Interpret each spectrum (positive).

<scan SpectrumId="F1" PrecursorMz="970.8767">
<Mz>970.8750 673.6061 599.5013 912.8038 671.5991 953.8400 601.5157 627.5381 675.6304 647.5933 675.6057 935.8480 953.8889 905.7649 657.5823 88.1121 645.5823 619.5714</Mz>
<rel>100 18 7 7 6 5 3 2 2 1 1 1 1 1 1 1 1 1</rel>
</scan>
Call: Composition C62H116NO6+; not identified further. Observed at 11.1 min.
Fragment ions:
- 970.8750: C62H116NO6+ precursor
- 912.8038: C58H106NO6+ loss of C4H10
- 675.6304: C44H83O4+
- 671.5991: C44H79O4+
- 657.5823: C43H77O4+
- 647.5933: C42H79O4+
- 601.5157: C39H69O4+
- 599.5013: C39H67O4+

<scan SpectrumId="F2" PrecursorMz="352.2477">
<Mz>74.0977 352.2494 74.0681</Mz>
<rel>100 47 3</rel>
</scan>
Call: Composition C20H34NO4+; not identified further. This scan alone may not settle the call. Observed at 11.1 min.

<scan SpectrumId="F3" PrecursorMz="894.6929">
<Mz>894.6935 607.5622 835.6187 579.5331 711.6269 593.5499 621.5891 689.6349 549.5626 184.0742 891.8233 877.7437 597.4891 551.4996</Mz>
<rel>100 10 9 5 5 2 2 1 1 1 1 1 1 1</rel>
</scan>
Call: Likely the lipid PC 42:1 (C50H98NO8P, [M+Na]+). Observed at 11.1 min.
Fragment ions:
- 894.6935: C50H98NNaO8P+ precursor
- 835.6187: C47H89NaO8P+ loss of C3H9N
- 549.5626: C37H73O2+

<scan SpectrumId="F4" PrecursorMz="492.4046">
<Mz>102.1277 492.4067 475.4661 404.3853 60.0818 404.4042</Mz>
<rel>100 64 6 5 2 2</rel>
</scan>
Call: Tentative composition C30H54NO4+. Observed at 10.8 min.
Fragment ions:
- 492.4067: C30H54NO4+ precursor
- 102.1277: C6H16N+

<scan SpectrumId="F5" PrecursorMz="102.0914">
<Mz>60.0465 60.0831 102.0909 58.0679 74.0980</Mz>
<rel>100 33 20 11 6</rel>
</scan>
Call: Tentative composition C5H12NO+. Some main peaks are unassigned, so the spectrum may be mixed. Observed at 11.1 min.

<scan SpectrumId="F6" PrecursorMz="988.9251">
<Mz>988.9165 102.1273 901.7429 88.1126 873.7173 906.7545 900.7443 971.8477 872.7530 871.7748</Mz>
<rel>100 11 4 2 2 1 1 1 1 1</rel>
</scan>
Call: By mass alone: 102.1273 C6H16N+, 88.1126 C5H14N+. Observed at 10.9 min.

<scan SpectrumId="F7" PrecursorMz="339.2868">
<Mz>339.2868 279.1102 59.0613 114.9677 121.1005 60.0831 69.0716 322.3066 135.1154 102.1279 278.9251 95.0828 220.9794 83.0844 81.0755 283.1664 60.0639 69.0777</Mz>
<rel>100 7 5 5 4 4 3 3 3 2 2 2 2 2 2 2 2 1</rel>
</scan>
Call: Tentative composition C21H39O3+. Possibly formed in the source. Observed at 11.2 min.

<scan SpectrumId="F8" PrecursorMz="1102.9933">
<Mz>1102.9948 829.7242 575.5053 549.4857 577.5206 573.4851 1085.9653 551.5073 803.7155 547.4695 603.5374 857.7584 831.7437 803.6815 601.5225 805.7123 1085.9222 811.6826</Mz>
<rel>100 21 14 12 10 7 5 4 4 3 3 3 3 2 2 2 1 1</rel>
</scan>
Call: Tentative composition C69H132NO8+. Observed at 11.2 min.

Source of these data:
Source: Mus musculus
Study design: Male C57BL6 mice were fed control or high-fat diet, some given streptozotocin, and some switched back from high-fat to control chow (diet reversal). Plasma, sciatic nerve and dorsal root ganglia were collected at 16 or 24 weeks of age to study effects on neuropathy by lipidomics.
Time: 24 weeks of age
Material: sciatic nerve
Strain: C57BL/6
Treatment: high-fat diet, diet reversed to control
Dataset: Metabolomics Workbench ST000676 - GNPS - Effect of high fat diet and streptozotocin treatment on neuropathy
